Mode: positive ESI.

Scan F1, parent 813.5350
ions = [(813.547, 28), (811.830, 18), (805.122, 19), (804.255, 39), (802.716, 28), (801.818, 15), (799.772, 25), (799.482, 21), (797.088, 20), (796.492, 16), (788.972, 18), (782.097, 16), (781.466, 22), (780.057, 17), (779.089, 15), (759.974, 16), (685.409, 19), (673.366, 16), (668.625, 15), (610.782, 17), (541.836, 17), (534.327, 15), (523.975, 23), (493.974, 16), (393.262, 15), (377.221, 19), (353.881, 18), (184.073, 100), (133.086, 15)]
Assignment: Tentatively the lipid PS 37:5 (C43H74NO10P, [M+NH4]+). The spectrum may be mixed. It comes off at 11.3 min. Energy setting: 15.

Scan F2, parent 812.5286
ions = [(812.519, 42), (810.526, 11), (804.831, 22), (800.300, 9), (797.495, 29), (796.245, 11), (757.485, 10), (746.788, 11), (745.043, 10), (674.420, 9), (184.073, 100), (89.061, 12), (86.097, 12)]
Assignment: Likely multiply charged ion. This ion alone may not settle the call. The spectrum may be mixed. It comes off at 10.7 min. Energy setting: 15.

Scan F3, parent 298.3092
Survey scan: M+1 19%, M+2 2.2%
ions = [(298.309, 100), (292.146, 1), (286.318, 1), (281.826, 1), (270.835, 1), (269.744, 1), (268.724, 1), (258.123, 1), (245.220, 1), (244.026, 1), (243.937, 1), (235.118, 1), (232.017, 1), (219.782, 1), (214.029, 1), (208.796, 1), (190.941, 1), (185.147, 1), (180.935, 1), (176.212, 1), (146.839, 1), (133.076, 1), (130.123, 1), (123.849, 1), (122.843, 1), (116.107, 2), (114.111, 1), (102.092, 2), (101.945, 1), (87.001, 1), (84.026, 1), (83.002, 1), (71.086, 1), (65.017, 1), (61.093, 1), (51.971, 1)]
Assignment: Tentative composition C19H40NO+. It comes off at 10.8 min. Energy setting: 15.

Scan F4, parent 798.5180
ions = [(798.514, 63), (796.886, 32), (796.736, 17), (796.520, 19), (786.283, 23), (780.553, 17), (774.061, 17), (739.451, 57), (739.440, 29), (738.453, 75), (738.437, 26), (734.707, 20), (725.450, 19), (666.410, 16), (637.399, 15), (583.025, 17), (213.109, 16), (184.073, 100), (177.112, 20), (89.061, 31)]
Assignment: Mass differences fit C3H9N to 739.451. The spectrum may be mixed. It comes off at 10.2 min. Energy setting: 15.

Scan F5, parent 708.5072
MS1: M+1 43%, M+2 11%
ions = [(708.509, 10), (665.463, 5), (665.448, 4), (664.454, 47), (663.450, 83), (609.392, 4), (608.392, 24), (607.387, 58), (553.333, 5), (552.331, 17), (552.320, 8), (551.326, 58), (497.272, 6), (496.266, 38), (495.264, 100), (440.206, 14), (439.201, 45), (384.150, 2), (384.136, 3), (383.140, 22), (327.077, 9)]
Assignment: Ranked ion formulas (unconfirmed): C40H70NO9+, score 0.11. It comes off at 11.8 min. Energy setting: 15.

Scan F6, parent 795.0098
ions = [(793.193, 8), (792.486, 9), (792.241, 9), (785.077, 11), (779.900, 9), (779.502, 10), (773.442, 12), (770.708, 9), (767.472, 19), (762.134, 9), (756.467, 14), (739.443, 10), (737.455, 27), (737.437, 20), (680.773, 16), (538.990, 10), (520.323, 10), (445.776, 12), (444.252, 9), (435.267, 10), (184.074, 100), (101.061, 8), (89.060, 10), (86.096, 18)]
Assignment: No confident match or formula. The spectrum may be mixed. It comes off at 10.8 min. Energy setting: 15.

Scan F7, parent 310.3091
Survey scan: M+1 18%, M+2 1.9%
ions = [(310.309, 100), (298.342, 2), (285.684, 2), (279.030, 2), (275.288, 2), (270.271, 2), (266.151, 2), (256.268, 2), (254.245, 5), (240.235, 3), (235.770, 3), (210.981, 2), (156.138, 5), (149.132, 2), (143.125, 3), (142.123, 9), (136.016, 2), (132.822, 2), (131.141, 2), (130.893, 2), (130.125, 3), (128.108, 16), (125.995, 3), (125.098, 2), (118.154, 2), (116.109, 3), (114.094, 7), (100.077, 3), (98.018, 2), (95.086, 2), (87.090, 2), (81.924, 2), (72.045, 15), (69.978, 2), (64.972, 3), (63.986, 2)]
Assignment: Ranked ion formulas (unconfirmed): C20H40NO+, score 0.72. The first would be C20H39NO as [M+H]+. If C20H40NO+: assigned ions: 156.138 C9H18NO+, 142.123 C8H16NO+, 128.108 C7H14NO+, 100.077 C5H10NO+, 95.086 C7H11+, 72.045 C3H6NO+. It comes off at 10.5 min. Energy setting: 15.

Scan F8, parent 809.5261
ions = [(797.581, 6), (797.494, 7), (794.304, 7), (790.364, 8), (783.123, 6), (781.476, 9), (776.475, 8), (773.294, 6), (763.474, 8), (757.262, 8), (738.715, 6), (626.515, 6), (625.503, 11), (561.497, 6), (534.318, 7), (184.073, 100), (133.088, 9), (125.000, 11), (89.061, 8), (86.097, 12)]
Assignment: Unassigned. The spectrum may be mixed. It comes off at 10.6 min. Energy setting: 15.

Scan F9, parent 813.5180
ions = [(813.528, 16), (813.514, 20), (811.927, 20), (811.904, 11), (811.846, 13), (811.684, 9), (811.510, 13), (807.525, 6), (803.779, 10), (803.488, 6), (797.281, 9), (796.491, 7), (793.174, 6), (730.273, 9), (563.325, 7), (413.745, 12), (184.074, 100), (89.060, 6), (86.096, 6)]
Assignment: No confident match or formula. The spectrum may be mixed. It comes off at 10.4 min. Energy setting: 15.

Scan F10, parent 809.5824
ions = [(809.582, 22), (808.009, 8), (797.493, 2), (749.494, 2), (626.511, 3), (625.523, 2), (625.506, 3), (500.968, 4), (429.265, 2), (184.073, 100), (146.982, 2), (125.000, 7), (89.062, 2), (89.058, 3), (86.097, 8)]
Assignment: Tentative composition C44H84NNaO8P+. Class: Glycerophospholipids. What was isolated is the M+1 isotope of that ion. The spectrum may be mixed. It comes off at 10.0 min. Energy setting: 15.

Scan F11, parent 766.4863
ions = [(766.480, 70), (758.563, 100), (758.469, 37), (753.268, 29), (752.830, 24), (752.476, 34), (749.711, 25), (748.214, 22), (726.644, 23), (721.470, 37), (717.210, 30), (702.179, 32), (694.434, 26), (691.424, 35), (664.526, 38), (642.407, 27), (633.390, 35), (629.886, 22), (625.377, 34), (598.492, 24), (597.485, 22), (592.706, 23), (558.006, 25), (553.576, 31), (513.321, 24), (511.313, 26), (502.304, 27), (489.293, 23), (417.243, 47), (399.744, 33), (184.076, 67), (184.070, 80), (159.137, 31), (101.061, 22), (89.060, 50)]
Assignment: Mass differences fit CH3NO to 721.470. The spectrum may be mixed. It comes off at 10.4 min. Energy setting: 15.

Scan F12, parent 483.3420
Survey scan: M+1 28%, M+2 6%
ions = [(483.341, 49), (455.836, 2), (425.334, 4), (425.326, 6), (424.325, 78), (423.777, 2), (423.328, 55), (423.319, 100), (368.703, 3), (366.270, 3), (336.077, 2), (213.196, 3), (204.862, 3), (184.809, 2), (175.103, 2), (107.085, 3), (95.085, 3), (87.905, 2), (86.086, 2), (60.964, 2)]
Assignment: Ion formula C29H48NaO4+; adduct and structure open. This scan alone may not settle the call. Much of the strong signal is not assigned to this ion. It comes off at 10.9 min. Energy setting: 15.

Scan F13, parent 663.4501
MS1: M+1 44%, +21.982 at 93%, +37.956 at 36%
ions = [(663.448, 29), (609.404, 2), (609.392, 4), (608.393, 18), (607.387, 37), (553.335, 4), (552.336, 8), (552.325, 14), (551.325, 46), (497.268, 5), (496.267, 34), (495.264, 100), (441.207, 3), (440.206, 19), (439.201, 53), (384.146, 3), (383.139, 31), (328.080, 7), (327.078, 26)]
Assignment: Ion formula C42H64O4P+; adduct and structure open. This scan alone may not settle the call. It comes off at 11.8 min. Energy setting: 15.

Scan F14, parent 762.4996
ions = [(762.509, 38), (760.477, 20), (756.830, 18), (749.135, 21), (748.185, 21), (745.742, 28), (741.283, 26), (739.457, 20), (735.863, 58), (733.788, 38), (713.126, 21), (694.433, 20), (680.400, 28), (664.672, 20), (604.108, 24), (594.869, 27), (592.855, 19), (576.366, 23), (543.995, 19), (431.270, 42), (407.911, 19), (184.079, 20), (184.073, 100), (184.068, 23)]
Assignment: Ion formula C41H74NNaO8P+; adduct and structure open. This ion alone may not settle the call. The spectrum may be mixed. It comes off at 10.6 min. Energy setting: 15.

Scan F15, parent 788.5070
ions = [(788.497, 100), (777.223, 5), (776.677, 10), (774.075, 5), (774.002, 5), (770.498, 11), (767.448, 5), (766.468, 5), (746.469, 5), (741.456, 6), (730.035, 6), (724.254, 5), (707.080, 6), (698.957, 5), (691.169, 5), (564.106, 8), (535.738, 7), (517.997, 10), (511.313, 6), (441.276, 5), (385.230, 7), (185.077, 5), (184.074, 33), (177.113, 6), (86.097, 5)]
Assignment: Mass differences fit H2O to 770.498. The spectrum may be mixed. It comes off at 11.1 min. Energy setting: 15.

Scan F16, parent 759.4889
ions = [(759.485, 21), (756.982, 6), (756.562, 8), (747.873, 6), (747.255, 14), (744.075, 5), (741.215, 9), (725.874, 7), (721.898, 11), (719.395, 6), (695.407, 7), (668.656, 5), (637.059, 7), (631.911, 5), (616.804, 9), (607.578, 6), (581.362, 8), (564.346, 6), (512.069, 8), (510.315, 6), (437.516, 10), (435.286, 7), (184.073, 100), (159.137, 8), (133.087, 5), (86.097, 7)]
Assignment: Tentatively the lipid PS 33:4 (C39H68NO10P, [M+NH4]+). The spectrum may be mixed. It comes off at 11.3 min. Energy setting: 15.
Fragment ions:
  86.097: C5H12N+
  184.073: C5H15NO4P+

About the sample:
Acquired on: Waters SYNAPT G2-S
